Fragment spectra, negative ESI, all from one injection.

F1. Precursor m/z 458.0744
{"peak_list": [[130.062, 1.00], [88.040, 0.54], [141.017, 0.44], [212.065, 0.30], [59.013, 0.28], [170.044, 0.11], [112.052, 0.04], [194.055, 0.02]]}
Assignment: By mass alone: 88.040 C3H6NO2-, 59.013 C2H3O2-. No formula scored well. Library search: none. tR 1027 s.

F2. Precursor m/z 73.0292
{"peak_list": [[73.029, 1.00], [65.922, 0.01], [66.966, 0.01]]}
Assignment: Ion formula C3H5O2-; adduct and structure open. Possibly formed in the source. tR 1284 s.

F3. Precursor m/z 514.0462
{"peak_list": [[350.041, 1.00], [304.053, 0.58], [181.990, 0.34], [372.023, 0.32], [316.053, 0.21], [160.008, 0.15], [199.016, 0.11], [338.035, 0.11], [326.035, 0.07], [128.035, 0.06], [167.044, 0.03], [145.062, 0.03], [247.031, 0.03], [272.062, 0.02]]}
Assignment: By mass alone: 128.035 C5H6NO3-. No formula scored well. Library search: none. tR 1060 s.

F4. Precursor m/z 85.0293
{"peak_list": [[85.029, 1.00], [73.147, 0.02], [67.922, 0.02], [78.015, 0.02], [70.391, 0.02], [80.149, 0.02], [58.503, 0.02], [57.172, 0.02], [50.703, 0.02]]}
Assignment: Ion formula C4H5O2-; adduct and structure open. Possibly formed in the source. tR 1302 s.

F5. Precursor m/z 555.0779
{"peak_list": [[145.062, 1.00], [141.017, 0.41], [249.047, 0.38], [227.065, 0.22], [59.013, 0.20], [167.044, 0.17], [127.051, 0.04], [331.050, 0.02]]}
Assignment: By mass alone: 145.062 C5H9N2O3-, 59.013 C2H3O2-. No formula scored well. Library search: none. tR 1067 s.

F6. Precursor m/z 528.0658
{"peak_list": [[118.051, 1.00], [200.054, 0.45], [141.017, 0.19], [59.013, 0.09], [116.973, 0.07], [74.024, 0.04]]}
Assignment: By mass alone: 118.051 C4H8NO3-, 59.013 C2H3O2-. No formula scored well. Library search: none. tR 1044 s.

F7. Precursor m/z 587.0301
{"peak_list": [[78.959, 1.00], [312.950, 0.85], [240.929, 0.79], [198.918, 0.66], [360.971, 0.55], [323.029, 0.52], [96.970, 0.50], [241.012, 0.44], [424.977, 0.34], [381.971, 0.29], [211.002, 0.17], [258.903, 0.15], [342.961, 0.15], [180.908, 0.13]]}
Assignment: Likely Uridine diphosphate glucose, O=c1nc(O)ccn1C1OC(COP(=O)(O)OP(=O)(O)OC2OC(CO)C(O)C(O)C2O)C(O)C1O or a close isomer (C15H24N2O17P2, [M+Na-2H]-). Likely class: Pyrimidine nucleotides. This ion alone may not settle the call. tR 1101 s.
Peaks: 424.977: C9H12N2NaO12P2-; 381.971: C8H11NNaO11P2-; 342.961: C6H10NaO11P2-; 258.903: CH2NaO10P2-; 240.929: C2H4NaO8P2-; 96.970: H2O4P-; 78.959: O3P-

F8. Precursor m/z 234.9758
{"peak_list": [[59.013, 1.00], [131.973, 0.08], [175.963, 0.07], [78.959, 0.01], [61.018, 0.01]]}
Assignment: By mass alone: 59.013 C2H3O2-. Tentative formulas, best first: C6H4ClN2O6- 0.25. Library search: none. tR 1235 s.

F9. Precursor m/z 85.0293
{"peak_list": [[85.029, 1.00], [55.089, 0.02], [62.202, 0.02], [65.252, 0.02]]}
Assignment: Ion formula C4H5O2-; adduct and structure open. Possibly formed in the source. tR 1316 s.

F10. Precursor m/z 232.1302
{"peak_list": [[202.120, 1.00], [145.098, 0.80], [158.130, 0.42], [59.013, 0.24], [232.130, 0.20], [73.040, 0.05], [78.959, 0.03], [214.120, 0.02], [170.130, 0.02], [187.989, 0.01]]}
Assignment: [M-H]- of C9H19N3O4; a weak lead is Seryl-lysine, NCCCCC(NC(=O)C(N)CO)C(=O)O or something close to it. Likely class: Carboxylic acids and derivatives. tR 1191 s.
Possible structures for C9H19N3O4 [M-H]- (probability): 0.68 Seryl-lysine, NCCCCC(NC(=O)C(N)CO)C(=O)O; 0.32 other
Peaks: 232.130: precursor; 202.120: C8H16N3O3-; 158.130: C7H16N3O-; 145.098: C6H13N2O2-; 73.040: C2H5N2O-; 59.013: C2H3O2-

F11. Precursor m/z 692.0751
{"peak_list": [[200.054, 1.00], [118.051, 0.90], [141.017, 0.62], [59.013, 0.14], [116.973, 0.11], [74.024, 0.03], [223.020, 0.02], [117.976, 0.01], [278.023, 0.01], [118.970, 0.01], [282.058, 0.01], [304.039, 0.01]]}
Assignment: By mass alone: 118.051 C4H8NO3-, 59.013 C2H3O2-. No formula scored well. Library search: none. tR 1042 s.

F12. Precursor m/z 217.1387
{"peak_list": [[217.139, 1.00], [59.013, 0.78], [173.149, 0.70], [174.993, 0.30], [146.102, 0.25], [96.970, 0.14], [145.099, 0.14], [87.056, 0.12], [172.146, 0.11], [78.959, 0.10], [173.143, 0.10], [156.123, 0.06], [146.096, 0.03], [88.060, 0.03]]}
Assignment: Ion formula C9H18N3O3-; adduct and structure open. What was isolated is the M+1 isotope of that ion. tR 1252 s.

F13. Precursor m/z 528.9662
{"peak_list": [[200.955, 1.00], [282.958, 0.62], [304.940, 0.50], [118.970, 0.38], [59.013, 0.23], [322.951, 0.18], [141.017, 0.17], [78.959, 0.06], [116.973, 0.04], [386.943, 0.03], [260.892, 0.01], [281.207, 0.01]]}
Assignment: Likely inorganic or metal-containing ion. tR 1152 s.

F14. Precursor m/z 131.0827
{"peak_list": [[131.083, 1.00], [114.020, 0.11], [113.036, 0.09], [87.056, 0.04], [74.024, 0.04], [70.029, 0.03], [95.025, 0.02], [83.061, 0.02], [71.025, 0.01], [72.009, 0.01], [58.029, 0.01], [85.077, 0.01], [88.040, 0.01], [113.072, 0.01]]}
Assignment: Ion formula C5H11N2O2-; adduct and structure open. tR 1089 s.

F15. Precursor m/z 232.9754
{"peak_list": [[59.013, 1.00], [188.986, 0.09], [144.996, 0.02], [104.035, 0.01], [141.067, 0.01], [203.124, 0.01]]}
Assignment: By mass alone: 59.013 C2H3O2-. Tentative formulas, best first: C7H5O7S- 0.53. Top candidate: [M-H]- of C7H6O7S. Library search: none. tR 1251 s.

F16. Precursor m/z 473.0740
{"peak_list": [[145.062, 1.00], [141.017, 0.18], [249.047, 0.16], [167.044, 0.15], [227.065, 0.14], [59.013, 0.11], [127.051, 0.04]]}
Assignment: By mass alone: 145.062 C5H9N2O3-, 59.013 C2H3O2-. No formula scored well. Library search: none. tR 1067 s.

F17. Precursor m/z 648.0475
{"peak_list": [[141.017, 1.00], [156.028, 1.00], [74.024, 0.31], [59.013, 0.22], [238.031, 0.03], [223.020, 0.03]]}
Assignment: By mass alone: 74.024 C2H4NO2-, 59.013 C2H3O2-. Commonly read as 74.024 (glycinate), though other structures fit. No formula scored well. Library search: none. tR 1051 s.

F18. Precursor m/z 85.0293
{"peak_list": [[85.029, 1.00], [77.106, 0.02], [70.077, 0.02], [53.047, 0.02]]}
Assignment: Ion formula probably C4H5O2-. Possibly formed in the source. tR 1225 s.

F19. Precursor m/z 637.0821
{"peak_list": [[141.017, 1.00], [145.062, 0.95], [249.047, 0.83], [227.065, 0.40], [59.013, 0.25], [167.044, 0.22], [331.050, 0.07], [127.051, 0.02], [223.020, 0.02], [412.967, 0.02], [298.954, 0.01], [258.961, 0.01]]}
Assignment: By mass alone: 145.062 C5H9N2O3-, 59.013 C2H3O2-. No formula scored well. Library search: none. tR 1068 s.

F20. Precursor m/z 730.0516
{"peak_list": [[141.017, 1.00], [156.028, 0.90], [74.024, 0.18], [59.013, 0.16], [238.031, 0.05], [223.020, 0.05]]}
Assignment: By mass alone: 74.024 C2H4NO2-, 59.013 C2H3O2-. Commonly read as 74.024 (glycinate), though other structures fit. No formula scored well. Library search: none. tR 1051 s.

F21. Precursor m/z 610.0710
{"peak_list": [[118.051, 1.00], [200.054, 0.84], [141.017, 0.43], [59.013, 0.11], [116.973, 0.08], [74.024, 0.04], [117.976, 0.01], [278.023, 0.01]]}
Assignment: By mass alone: 118.051 C4H8NO3-, 59.013 C2H3O2-. No formula scored well. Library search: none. tR 1037 s.

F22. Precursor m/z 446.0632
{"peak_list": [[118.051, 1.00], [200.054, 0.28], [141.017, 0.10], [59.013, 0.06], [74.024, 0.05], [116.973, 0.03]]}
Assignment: By mass alone: 118.051 C4H8NO3-, 59.013 C2H3O2-. No formula scored well. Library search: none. tR 1041 s.

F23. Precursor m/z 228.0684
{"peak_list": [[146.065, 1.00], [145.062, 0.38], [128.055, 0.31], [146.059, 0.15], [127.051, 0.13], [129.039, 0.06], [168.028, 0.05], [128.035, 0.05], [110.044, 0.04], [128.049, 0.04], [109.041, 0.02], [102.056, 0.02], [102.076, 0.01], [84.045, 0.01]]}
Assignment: No formula scored well. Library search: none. tR 1069 s.

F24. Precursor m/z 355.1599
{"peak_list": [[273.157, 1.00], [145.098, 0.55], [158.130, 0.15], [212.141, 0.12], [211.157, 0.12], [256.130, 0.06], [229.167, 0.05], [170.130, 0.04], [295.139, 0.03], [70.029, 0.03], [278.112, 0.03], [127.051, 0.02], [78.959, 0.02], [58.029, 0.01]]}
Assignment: By mass alone: 158.130 C7H16N3O-, 145.098 C6H13N2O2-. No formula scored well. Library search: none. tR 1205 s.

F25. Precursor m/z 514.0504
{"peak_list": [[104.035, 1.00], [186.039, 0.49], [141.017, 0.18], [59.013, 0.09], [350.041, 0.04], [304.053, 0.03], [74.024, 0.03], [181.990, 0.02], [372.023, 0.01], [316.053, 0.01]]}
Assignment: By mass alone: 104.035 C3H6NO3-, 59.013 C2H3O2-. No formula scored well. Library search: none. tR 1080 s.

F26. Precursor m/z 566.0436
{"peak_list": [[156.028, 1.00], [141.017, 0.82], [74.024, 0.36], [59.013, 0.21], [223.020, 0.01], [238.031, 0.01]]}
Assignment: By mass alone: 74.024 C2H4NO2-, 59.013 C2H3O2-. Commonly read as 74.024 (glycinate), though other structures fit. No formula scored well. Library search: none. tR 1048 s.

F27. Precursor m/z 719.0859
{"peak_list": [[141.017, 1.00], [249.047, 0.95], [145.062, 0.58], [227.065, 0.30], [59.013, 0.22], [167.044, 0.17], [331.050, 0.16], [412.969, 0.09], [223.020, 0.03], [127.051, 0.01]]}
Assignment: By mass alone: 145.062 C5H9N2O3-, 59.013 C2H3O2-. No formula scored well. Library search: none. tR 1069 s.

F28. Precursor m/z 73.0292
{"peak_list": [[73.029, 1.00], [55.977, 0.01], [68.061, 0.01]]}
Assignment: Ion formula C3H5O2-; adduct and structure open. Possibly formed in the source. tR 1306 s.

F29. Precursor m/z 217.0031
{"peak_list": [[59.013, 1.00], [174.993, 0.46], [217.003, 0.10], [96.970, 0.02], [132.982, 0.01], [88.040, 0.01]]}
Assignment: Precursor loses C2H2O to 174.993. By mass alone: 59.013 C2H3O2-. Tentative formulas, best first: C4H11O6P2- 0.50. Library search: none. tR 1234 s.

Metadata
Organism: Mus musculus
Mass spectrometer: Thermo Exactive Plus Orbitrap
Treatment: LPS
Time: 9 h
Method: HILIC, negative mode
Material: bone marrow-derived macrophages
Genotype: wild type
Sample: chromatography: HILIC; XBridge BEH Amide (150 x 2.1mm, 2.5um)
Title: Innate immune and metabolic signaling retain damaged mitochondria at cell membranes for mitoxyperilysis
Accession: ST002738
